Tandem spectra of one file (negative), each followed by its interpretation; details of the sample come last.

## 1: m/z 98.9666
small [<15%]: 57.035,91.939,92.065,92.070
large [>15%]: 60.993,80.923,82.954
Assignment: Reads as inorganic or metal-containing ion. (p = 0.80) The spectrum may be mixed. Eluted at 332 s. Energy setting: 77.

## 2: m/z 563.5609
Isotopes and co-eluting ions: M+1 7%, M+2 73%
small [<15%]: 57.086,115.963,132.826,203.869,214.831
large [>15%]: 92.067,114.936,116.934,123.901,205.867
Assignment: Reads as inorganic or metal-containing ion. (p = 0.80). Eluted at 335 s. Energy setting: 77.

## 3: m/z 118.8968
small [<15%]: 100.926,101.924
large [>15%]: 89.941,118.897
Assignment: Reads as inorganic or metal-containing ion. (p = 0.80) The spectrum may be mixed. Eluted at 336 s. Energy setting: 77.

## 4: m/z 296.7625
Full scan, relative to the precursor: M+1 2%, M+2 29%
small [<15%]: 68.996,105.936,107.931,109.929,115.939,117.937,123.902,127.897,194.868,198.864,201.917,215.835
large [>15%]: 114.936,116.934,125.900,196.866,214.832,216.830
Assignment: Reads as inorganic or metal-containing ion. (p = 0.80). Eluted at 336 s. Energy setting: 77.

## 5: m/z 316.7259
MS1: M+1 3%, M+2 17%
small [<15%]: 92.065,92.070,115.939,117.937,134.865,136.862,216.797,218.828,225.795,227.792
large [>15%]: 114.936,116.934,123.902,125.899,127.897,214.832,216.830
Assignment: Reads as inorganic or metal-containing ion. (p = 0.80). Eluted at 337 s. Energy setting: 77.

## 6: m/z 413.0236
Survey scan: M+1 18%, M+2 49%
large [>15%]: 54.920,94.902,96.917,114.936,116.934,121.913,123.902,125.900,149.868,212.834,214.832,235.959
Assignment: Reads as inorganic or metal-containing ion. (p = 0.80). Eluted at 338 s. Energy setting: 77.

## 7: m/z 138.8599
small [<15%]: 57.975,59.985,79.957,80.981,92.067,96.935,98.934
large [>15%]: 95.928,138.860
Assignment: Reads as inorganic or metal-containing ion. (p = 0.80). Eluted at 340 s. Energy setting: 77.

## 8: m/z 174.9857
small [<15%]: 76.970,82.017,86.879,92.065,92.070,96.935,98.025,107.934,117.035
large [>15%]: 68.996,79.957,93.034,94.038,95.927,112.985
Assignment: No formula scored well. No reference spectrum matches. Eluted at 340 s. Energy setting: 77.

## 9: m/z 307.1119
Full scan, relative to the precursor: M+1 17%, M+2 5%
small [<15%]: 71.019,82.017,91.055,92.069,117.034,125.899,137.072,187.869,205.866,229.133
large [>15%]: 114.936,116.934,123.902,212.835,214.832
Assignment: Ion formula probably C15H19N2O3S-. This spectrum alone may not be enough to confirm it. Some main peaks are unassigned, so the spectrum may be mixed. Eluted at 341 s. Energy setting: 77.

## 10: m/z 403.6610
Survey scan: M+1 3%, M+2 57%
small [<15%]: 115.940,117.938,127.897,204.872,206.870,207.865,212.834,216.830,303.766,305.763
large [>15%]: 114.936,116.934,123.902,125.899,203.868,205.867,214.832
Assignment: Reads as inorganic or metal-containing ion. (p = 0.80). Eluted at 342 s. Energy setting: 77.

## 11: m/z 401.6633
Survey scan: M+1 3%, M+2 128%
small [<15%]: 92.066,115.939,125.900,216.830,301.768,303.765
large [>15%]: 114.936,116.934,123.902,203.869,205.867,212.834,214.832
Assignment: Reads as inorganic or metal-containing ion. (p = 0.80). Eluted at 342 s. Energy setting: 77.

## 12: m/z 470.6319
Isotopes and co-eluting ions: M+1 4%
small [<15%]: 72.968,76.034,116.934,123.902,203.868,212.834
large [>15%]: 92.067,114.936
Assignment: Reads as inorganic or metal-containing ion. (p = 0.80). Eluted at 342 s. Energy setting: 77.

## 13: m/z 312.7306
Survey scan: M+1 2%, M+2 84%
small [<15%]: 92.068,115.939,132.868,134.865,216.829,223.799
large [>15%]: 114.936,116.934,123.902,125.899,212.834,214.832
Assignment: Reads as inorganic or metal-containing ion. (p = 0.80). Eluted at 345 s. Energy setting: 77.

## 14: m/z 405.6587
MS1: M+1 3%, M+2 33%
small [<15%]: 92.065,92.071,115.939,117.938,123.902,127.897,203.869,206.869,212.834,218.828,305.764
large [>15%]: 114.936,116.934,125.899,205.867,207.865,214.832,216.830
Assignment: Reads as inorganic or metal-containing ion. (p = 0.80). Eluted at 346 s. Energy setting: 77.

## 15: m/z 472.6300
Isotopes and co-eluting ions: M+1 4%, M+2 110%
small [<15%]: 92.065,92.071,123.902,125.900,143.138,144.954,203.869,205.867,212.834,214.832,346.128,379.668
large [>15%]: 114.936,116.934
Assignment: Reads as inorganic or metal-containing ion. (p = 0.80). Eluted at 346 s. Energy setting: 77.

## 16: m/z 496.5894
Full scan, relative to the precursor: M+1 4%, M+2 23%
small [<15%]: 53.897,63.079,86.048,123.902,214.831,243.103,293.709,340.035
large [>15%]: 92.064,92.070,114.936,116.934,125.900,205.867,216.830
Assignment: Reads as inorganic or metal-containing ion. (p = 0.80). Eluted at 350 s. Energy setting: 77.

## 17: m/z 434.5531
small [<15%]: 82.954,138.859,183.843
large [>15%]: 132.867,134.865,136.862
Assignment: Reads as inorganic or metal-containing ion. (p = 0.80). Eluted at 350 s. Energy setting: 77.

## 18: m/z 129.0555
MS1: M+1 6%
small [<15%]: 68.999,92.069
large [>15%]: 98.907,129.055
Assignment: The ion is C6H9O3-. Eluted at 352 s. Energy setting: 77.

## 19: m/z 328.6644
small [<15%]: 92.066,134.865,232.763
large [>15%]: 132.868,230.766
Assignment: Reads as inorganic or metal-containing ion. (p = 0.80). Eluted at 354 s. Energy setting: 77.

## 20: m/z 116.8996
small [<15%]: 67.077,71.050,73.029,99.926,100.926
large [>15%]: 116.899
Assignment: Reads as inorganic or metal-containing ion. (p = 0.80) The spectrum may be mixed. Eluted at 356 s. Energy setting: 77.

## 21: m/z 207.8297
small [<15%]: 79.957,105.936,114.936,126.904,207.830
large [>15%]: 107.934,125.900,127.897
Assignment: Reads as inorganic or metal-containing ion. (p = 0.80). Eluted at 356 s. Energy setting: 77.

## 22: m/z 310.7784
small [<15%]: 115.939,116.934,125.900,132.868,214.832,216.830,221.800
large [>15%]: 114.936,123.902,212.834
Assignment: Reads as inorganic or metal-containing ion. (p = 0.80) The spectrum may be mixed. Eluted at 358 s. Energy setting: 77.

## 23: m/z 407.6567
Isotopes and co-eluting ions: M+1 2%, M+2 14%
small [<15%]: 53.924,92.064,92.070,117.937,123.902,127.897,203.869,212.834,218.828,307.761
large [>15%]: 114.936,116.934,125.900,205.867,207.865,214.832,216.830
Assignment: Reads as inorganic or metal-containing ion. (p = 0.80). Eluted at 358 s. Energy setting: 77.

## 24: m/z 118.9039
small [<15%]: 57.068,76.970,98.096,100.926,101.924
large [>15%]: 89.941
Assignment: Reads as inorganic or metal-containing ion. (p = 0.65). Eluted at 360 s. Energy setting: 77.

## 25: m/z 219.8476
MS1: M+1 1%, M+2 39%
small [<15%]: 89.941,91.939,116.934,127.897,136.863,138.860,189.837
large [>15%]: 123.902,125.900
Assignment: Reads as inorganic or metal-containing ion. (p = 0.80). Eluted at 361 s. Energy setting: 77.

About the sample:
Acquired on: Thermo Q Exactive Orbitrap
Sample: method: MS/MS negative mode; run type: pooled QC; chromatography: HILIC; SeQuant ZIC-pHILIC (150 x 4.2 mm, 5 um); material: Cultured cells
Dataset: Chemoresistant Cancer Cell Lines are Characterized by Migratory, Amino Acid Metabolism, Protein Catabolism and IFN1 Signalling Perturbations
